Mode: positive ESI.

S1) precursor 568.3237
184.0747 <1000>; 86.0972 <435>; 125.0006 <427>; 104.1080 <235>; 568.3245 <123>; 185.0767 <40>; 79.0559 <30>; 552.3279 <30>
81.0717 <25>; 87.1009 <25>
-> Assigned ions: 184.0747 C5H15NO4P+, 125.0006 C2H6O4P+, 104.1080 C5H14NO+, 86.0972 C5H12N+. Tentatively the lipid PC 18:1;O2 (C26H50NO10P, [M+H]+). Retention time: 2.7 min.

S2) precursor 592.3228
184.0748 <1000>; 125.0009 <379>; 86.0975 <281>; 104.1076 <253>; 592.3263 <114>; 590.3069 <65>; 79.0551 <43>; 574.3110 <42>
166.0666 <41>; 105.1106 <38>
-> [M+H]+ of C28H50NO10P; a weak lead is 2-(prostaglandin H2)-glycero-3-phosphocholine, CCCCCC(O)C=CC1C2CC(OO2)C1CC=CCCCC(=O)OC(CO)COP(=O)([O-])OCC[N+](C)(C)C or something close to it. Retention time: 2.7 min.
Ranked candidates for C28H50NO10P [M+H]+: 2-(prostaglandin H2)-glycero-3-phosphocholine, CCCCCC(O)C=CC1C2CC(OO2)C1CC=CCCCC(=O)OC(CO)COP(=O)([O-])OCC[N+](C)(C)C 0.16 | 2-(prostaglandin E2)-glycero-3-phosphocholine, CCCCCC(O)C=CC1C(O)CC(=O)C1CC=CCCCC(=O)OC(CO)COP(=O)([O-])OCC[N+](C)(C)C 0.12 | other 0.72

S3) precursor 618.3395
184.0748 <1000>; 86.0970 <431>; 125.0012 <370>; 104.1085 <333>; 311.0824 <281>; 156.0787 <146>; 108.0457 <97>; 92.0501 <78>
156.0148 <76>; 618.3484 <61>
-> Assigned ions: 184.0748 C5H15NO4P+, 86.0970 C5H12N+. Tentatively the lipid PC 22:4;O2 (C30H52NO10P, [M+H]+). Retention time: 2.8 min.

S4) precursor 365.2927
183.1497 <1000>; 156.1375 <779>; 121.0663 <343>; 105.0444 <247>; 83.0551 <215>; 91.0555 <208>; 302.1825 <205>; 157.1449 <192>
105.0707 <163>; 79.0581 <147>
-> Best ion formula, uncertain: C20H37N4O2+. This scan alone may not settle the call. Retention time: 2.8 min.

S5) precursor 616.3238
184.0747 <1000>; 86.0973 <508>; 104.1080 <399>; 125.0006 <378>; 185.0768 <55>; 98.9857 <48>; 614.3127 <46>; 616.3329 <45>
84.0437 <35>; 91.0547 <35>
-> Fragment formulas: 184.0747 C5H15NO4P+, 104.1080 C5H14NO+, 86.0973 C5H12N+. Tentatively the lipid LPC 22:6;O3 (C30H50NO10P, [M+H]+). Retention time: 2.8 min.

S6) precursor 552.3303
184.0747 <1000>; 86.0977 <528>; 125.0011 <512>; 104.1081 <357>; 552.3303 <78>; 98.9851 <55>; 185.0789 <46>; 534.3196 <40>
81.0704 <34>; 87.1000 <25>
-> Assigned ions: 184.0747 C5H15NO4P+, 125.0011 C2H6O4P+, 104.1081 C5H14NO+, 98.9851 H4O4P+, 86.0977 C5H12N+. Tentatively the lipid PC 18:1;O (C26H50NO9P, [M+H]+). Retention time: 2.9 min.

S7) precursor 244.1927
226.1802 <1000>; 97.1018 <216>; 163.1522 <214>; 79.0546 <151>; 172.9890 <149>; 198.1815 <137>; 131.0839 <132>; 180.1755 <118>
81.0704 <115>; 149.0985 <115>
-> Assigned ions: 226.1802 C13H24NO2+, 97.1018 C7H13+, 79.0546 C6H7+. C13H26NO3+; most likely C13H25NO3 as [M+H]+. No structure assigned. Retention time: 2.9 min.
Ranked candidates for C13H25NO3 [M+H]+: N-Undecanoylglycine, CCCCCCCCCCC(=O)NCC(=O)O 0.45 | other 0.55

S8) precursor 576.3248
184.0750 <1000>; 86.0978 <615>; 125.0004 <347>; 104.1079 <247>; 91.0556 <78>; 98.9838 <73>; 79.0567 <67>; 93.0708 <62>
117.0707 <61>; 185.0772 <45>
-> Main product ions: 184.0750 C5H15NO4P+, 125.0004 C2H6O4P+, 104.1079 C5H14NO+, 98.9838 H4O4P+, 91.0556 C7H7+, 86.0978 C5H12N+. C28H51NO9P+; most likely C28H50NO9P as [M+H]+. No structure assigned. Retention time: 2.9 min.

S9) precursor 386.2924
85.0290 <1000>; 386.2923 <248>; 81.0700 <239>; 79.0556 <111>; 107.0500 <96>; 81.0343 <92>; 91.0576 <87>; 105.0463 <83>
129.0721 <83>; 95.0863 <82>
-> Main product ions: 85.0290 C4H5O2+, 81.0700 C6H9+, 79.0556 C6H7+. Best ion formula, uncertain: C21H40NO5+. Class: Fatty Acyls. Retention time: 3.0 min.

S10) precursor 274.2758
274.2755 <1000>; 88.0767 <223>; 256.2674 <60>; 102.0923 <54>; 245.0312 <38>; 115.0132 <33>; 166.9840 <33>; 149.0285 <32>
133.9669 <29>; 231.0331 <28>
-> Mass differences fit H2O to 256.2674. Best ion formula, uncertain: C16H36NO2+. Retention time: 3.0 min.

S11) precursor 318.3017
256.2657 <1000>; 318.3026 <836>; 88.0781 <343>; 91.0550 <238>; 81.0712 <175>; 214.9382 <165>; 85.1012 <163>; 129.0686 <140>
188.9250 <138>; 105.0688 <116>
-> Fragment formulas: 256.2657 C16H34NO+, 91.0550 C7H7+, 88.0781 C4H10NO+, 85.1012 C6H13+, 81.0712 C6H9+. Best ion formula, uncertain: C18H40NO3+. Retention time: 3.1 min.

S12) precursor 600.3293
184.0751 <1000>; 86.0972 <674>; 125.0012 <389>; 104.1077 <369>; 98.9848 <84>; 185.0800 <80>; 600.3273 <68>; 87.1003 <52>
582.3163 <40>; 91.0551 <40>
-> Main product ions: 184.0751 C5H15NO4P+, 86.0972 C5H12N+. C30H51NO9P+; most likely C30H50NO9P as [M+H]+. No structure assigned. Retention time: 3.1 min.

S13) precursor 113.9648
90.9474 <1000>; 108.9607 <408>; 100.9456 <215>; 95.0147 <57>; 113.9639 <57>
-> Probably not a sample metabolite as such: iron adduct ion, FeC2H4NO+. This scan alone may not settle the call. Retention time: 3.1 min.

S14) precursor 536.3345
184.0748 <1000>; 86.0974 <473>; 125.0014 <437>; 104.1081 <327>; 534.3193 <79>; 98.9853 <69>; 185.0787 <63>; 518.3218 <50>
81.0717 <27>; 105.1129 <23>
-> Fragment formulas: 184.0748 C5H15NO4P+, 125.0014 C2H6O4P+, 104.1081 C5H14NO+, 98.9853 H4O4P+, 86.0974 C5H12N+. C26H51NO8P+; most likely C26H50NO8P as [M+H]+. No structure assigned. Retention time: 3.1 min.

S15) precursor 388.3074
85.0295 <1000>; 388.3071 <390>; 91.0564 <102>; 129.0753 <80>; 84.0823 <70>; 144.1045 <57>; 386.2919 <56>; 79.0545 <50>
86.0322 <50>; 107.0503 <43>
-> Best ion formula, uncertain: C21H42NO5+. This scan alone may not settle the call. Retention time: 3.1 min.

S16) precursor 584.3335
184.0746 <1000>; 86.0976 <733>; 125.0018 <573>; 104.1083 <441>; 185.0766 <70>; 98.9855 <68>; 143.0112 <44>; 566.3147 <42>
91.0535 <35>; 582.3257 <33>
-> Fragment formulas: 184.0746 C5H15NO4P+, 125.0018 C2H6O4P+, 104.1083 C5H14NO+, 86.0976 C5H12N+. Tentatively the lipid LPC 22:6;O (C30H50NO8P, [M+H]+). Retention time: 3.1 min.

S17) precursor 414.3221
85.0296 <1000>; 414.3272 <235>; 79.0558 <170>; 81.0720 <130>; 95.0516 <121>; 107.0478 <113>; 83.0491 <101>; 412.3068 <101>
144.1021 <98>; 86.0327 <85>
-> Best ion formula, uncertain: C23H44NO5+. This scan alone may not settle the call. Retention time: 3.2 min.

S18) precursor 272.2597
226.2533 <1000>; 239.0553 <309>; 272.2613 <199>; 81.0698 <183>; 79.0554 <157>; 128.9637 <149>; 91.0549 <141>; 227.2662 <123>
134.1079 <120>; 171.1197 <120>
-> Peaks explained: 226.2533 C15H32N+, 81.0698 C6H9+. Best ion formula, uncertain: C16H34NO2+. Retention time: 3.3 min.

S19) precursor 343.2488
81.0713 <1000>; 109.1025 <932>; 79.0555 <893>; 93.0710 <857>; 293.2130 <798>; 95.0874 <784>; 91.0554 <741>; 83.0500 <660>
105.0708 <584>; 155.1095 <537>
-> Fragments: 109.1025 C8H13+, 93.0710 C7H9+, 81.0713 C6H9+, 79.0555 C6H7+. C19H35O5+; most likely C19H34O5 as [M+H]+. No structure assigned. Retention time: 3.3 min.

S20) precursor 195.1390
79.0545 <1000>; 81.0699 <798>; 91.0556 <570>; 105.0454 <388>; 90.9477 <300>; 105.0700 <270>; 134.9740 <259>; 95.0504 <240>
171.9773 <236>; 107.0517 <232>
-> Assigned ions: 107.0517 C7H7O+, 105.0700 C8H9+, 95.0504 C6H7O+, 91.0556 C7H7+, 81.0699 C6H9+, 79.0545 C6H7+. Best ion formula, uncertain: C12H19O2+. Much of the strong signal is not assigned to this ion. Retention time: 3.4 min.

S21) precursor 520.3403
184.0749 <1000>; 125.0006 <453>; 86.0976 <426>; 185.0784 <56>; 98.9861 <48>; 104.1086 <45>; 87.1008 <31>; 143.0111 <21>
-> Fragments: 184.0749 C5H15NO4P+, 125.0006 C2H6O4P+, 86.0976 C5H12N+. Likely the lipid LPC 18:2 (C26H50NO7P, [M+H]+). Retention time: 3.4 min.

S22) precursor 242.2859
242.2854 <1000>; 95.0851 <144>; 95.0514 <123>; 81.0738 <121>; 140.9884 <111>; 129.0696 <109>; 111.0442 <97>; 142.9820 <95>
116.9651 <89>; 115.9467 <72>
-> Best ion formula, uncertain: C16H36N+. This scan alone may not settle the call. Retention time: 3.4 min.

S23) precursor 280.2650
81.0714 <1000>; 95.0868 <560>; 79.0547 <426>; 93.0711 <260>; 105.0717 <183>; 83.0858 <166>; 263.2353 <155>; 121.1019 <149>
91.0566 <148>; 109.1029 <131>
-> Fragments: 95.0868 C7H11+, 81.0714 C6H9+, 79.0547 C6H7+. Composition C18H34NO+; not identified further. Retention time: 3.5 min.

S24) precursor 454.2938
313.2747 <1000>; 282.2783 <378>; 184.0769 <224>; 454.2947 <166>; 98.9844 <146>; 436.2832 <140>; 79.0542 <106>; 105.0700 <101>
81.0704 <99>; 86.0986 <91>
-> Mass differences fit H2O to 436.2832, C2H8NO4P to 313.2747. Best ion formula, uncertain: C21H45NO7P+. Retention time: 3.5 min.

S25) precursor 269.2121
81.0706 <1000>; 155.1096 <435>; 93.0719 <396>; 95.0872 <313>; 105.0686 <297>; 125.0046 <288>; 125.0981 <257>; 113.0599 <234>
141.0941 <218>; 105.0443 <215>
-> Main product ions: 155.1096 C9H15O2+, 95.0872 C7H11+, 93.0719 C7H9+, 81.0706 C6H9+. Best ion formula, uncertain: C16H29O3+. Retention time: 3.5 min.

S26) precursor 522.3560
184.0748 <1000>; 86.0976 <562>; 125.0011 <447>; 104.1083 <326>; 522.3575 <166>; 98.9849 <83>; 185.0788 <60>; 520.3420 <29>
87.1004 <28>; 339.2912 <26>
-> Best ion formula, uncertain: C26H53NO7P+. This scan alone may not settle the call. Retention time: 3.6 min.

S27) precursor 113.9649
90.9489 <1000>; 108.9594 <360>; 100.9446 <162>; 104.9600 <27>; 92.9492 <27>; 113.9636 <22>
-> Probably not a sample metabolite as such: iron adduct ion, FeC2H4NO+. This scan alone may not settle the call. Retention time: 3.6 min.

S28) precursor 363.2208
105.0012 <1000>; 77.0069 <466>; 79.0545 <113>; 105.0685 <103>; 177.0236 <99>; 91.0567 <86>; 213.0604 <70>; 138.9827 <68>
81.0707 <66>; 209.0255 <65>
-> C18H35O5S+; most likely C18H34O5S as [M+H]+. No structure assigned. This scan alone may not settle the call. Retention time: 3.6 min.

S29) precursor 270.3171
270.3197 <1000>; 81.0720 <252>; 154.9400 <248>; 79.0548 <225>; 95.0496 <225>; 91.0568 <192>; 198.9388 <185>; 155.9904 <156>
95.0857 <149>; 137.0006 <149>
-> Composition C18H40N+; not identified further. This scan alone may not settle the call. Much of the strong signal is not assigned to this ion. Retention time: 3.7 min.

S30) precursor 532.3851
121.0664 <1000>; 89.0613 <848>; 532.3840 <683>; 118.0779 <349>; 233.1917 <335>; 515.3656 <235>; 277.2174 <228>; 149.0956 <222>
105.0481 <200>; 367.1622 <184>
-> Mass differences fit NH3 to 515.3656. Main product ions: 233.1917 C16H25O+, 121.0664 C8H9O+. Best ion formula, uncertain: C28H54NO8+. Retention time: 3.7 min.
Ranked candidates for C28H50O8 [M+NH4]+: CC(C)(C)CC(C)(C)c1ccc(OCCOCCOCCOCCOCCOCCOCCO)cc1 0.38 | other 0.62

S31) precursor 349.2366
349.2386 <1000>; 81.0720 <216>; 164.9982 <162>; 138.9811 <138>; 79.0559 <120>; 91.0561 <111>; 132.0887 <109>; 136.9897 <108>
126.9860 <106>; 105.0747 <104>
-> Composition C21H33O4+; not identified further. This scan alone may not settle the call. Retention time: 3.7 min.

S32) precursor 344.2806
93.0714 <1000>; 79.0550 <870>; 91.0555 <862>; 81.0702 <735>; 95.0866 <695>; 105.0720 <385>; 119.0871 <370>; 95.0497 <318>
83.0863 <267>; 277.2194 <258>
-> Main product ions: 93.0714 C7H9+, 79.0550 C6H7+. C19H38NO4+; most likely C19H34O4 as [M+NH4]+. No structure assigned. Retention time: 3.7 min.

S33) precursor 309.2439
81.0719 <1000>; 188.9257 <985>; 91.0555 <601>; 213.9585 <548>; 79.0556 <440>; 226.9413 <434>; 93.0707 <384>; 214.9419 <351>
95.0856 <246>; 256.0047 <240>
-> Composition C19H33O3+; not identified further. This scan alone may not settle the call. Much of the strong signal is not assigned to this ion. Retention time: 3.7 min.

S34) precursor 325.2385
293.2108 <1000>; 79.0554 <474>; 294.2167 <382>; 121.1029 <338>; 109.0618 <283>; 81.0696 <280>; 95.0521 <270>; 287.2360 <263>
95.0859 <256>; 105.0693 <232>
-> Assigned ions: 293.2108 C18H29O3+, 121.1029 C9H13+, 79.0554 C6H7+. Best ion formula, uncertain: C19H33O4+. Retention time: 3.9 min.

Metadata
Acquired on: maXis
Study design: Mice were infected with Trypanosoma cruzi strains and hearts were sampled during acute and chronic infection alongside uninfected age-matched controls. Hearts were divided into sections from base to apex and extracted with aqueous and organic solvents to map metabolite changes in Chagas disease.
Run type: pooled QC
Data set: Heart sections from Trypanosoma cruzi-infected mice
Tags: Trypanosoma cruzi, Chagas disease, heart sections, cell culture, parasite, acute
